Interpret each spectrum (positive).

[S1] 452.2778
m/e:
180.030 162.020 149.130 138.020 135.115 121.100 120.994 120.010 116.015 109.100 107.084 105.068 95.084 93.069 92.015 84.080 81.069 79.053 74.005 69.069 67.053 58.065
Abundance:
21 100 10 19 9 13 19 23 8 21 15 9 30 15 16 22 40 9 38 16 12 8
Fragments with one fitting formula: 69.069 C5H9+, 58.065 C3H8N+. Retention time: 463 s.

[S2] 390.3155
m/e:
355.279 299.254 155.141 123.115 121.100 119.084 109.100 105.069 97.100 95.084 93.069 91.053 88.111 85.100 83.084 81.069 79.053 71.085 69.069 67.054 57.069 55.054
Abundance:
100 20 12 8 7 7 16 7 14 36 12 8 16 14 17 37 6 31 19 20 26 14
Mass differences fit H2O + NH3 to 355.279. Fragments with one fitting formula: 97.100 C7H13+, 88.111 C5H14N+, 71.085 C5H11+, 69.069 C5H9+, 67.054 C5H7+, 57.069 C4H9+, 55.054 C4H7+. Retention time: 460 s.

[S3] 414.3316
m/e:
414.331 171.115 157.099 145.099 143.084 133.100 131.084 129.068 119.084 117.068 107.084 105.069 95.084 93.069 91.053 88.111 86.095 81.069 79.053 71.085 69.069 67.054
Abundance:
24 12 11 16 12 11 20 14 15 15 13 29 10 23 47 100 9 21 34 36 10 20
Fragments with one fitting formula: 71.085 C5H11+, 69.069 C5H9+, 67.054 C5H7+. Retention time: 461 s.

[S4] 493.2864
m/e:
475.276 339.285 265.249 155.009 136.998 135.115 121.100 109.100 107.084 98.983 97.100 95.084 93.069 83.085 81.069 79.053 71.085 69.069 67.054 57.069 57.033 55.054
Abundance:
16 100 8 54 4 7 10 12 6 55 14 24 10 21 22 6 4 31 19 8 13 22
Mass differences fit H2O to 475.276. Fragments with one fitting formula: 83.085 C6H11+, 69.069 C5H9+, 57.069 C4H9+, 57.033 C3H5O+, 55.054 C4H7+. Retention time: 462 s.

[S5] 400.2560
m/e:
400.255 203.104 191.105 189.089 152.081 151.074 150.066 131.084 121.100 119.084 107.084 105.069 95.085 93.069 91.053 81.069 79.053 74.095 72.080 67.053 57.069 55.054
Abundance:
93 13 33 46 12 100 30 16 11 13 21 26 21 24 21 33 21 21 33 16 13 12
Fragments with one fitting formula: 74.095 C4H12N+, 72.080 C4H10N+, 57.069 C4H9+, 55.054 C4H7+. Retention time: 453 s.

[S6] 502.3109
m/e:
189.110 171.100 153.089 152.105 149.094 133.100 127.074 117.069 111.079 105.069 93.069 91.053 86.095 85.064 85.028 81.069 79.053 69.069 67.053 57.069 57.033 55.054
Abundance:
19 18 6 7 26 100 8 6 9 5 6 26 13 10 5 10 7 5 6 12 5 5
Fragments with one fitting formula: 86.095 C5H12N+, 69.069 C5H9+, 57.069 C4H9+, 55.054 C4H7+. Retention time: 458 s.

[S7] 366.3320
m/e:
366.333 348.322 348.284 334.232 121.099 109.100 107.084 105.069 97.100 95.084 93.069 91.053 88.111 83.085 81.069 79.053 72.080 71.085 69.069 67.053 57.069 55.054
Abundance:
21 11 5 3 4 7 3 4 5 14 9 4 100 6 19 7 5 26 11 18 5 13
Mass differences fit H2O to 348.322. Fragments with one fitting formula: 83.085 C6H11+, 72.080 C4H10N+, 71.085 C5H11+, 69.069 C5H9+, 55.054 C4H7+. Retention time: 453 s.

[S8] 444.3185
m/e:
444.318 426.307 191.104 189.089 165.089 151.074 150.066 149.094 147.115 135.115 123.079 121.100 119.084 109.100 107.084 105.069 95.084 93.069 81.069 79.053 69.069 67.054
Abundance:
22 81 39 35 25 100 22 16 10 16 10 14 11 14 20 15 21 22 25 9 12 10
Mass differences fit H2O to 426.307. Fragments with one fitting formula: 69.069 C5H9+, 67.054 C5H7+. Retention time: 462 s.

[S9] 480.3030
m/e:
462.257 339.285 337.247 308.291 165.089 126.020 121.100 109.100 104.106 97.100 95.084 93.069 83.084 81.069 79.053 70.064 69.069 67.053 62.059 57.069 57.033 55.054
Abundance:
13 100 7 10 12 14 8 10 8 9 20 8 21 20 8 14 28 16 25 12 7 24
Mass differences fit C2H8NO4P to 339.285. Fragments with one fitting formula: 70.064 C4H8N+, 69.069 C5H9+, 62.059 C2H8NO+, 57.069 C4H9+, 57.033 C3H5O+, 55.054 C4H7+. Retention time: 453 s.

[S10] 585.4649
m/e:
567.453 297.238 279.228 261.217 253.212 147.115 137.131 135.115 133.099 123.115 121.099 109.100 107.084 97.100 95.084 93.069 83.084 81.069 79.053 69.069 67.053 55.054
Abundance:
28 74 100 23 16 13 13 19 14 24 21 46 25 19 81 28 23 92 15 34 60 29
Mass differences fit H2O to 567.453. Fragments with one fitting formula: 69.069 C5H9+, 55.054 C4H7+. Retention time: 462 s.

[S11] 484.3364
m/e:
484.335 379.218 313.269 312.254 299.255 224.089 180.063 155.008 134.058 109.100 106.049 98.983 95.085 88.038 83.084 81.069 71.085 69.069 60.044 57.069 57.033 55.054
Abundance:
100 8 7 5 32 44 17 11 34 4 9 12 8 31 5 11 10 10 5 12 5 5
Fragments with one fitting formula: 88.038 C3H6NO2+, 71.085 C5H11+, 69.069 C5H9+, 60.044 C2H6NO+, 57.069 C4H9+, 57.033 C3H5O+, 55.054 C4H7+. Retention time: 456 s.

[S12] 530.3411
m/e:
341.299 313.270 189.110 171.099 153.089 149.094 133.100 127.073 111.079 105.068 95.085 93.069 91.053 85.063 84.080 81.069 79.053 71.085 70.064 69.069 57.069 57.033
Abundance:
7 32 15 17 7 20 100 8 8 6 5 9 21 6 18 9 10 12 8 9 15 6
Fragments with one fitting formula: 71.085 C5H11+, 70.064 C4H8N+, 69.069 C5H9+, 57.069 C4H9+, 57.033 C3H5O+. Retention time: 458 s.

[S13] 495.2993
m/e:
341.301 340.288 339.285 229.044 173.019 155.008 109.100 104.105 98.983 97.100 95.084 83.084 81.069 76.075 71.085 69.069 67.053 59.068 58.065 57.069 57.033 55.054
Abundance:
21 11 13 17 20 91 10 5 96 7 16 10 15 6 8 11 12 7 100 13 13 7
Fragments with one fitting formula: 76.075 C3H10NO+, 71.085 C5H11+, 69.069 C5H9+, 58.065 C3H8N+, 57.069 C4H9+, 57.033 C3H5O+, 55.054 C4H7+. Retention time: 457 s.

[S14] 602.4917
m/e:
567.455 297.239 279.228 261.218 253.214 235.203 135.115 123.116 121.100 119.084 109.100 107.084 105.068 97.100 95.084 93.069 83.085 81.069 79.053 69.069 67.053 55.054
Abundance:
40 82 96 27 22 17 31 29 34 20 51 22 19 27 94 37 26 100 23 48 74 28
Mass differences fit H2O + NH3 to 567.455. Fragments with one fitting formula: 83.085 C6H11+, 69.069 C5H9+, 55.054 C4H7+. Retention time: 461 s.

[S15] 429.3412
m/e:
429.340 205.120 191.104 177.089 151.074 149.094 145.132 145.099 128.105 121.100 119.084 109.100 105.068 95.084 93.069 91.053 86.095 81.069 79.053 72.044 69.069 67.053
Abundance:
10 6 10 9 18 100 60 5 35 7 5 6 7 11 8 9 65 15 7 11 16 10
Fragments with one fitting formula: 86.095 C5H12N+, 72.044 C3H6NO+, 69.069 C5H9+. Commonly read as 86.095 (leucine or isoleucine immonium), though other structures fit. Retention time: 458 s.

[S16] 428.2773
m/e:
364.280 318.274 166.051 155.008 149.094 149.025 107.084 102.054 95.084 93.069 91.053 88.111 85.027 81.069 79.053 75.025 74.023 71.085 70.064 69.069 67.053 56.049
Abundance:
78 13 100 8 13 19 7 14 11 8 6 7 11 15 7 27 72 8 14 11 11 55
Fragments with one fitting formula: 102.054 C4H8NO2+, 74.023 C2H4NO2+, 71.085 C5H11+, 70.064 C4H8N+, 69.069 C5H9+, 56.049 C3H6N+. Retention time: 452 s.

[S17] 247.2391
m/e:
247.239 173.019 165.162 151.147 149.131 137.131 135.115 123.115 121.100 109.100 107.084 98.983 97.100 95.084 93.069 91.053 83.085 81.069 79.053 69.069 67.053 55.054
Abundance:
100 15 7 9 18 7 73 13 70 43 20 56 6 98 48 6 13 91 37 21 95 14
Fragments with one fitting formula: 83.085 C6H11+, 69.069 C5H9+, 55.054 C4H7+. Retention time: 459 s.

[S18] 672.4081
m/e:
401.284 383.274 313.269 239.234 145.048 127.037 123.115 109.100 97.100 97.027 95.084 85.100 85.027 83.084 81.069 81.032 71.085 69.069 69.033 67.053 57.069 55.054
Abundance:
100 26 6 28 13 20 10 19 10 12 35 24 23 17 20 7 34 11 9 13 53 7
Fragments with one fitting formula: 71.085 C5H11+, 69.069 C5H9+, 57.069 C4H9+, 55.054 C4H7+. Retention time: 452 s.

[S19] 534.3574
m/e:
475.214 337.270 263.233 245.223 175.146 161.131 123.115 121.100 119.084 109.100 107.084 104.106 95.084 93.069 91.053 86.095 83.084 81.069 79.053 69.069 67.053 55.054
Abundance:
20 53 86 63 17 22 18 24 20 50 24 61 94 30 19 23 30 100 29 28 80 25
Fragments with one fitting formula: 86.095 C5H12N+, 83.084 C6H11+, 69.069 C5H9+, 55.054 C4H7+. Commonly read as 86.095 (leucine or isoleucine immonium), though other structures fit. Retention time: 454 s.

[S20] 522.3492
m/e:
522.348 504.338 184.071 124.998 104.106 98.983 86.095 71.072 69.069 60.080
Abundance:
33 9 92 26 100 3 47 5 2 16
Tentative composition C26H51NO7P+. The selected precursor is its M+2 isotope peak. Retention time: 455 s.

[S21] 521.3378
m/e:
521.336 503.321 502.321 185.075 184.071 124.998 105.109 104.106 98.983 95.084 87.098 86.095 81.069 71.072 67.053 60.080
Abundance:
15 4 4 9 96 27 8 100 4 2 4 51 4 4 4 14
Tentative composition C25H50N2O7P+. Another ion of the same compound would help confirm this. Retention time: 455 s.

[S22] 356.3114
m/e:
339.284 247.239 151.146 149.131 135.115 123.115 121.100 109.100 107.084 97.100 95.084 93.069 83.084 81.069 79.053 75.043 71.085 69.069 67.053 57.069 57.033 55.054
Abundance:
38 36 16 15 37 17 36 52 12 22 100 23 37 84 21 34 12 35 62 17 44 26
Mass differences fit NH3 to 339.284. Fragments with one fitting formula: 75.043 C3H7O2+, 71.085 C5H11+, 69.069 C5H9+, 57.069 C4H9+, 57.033 C3H5O+, 55.054 C4H7+. Retention time: 460 s.

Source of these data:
Organism: Mus musculus
MS platform: Q Exactive
This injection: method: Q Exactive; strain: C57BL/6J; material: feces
Study: Hyperglycemic Gut Antibiotic Resilience
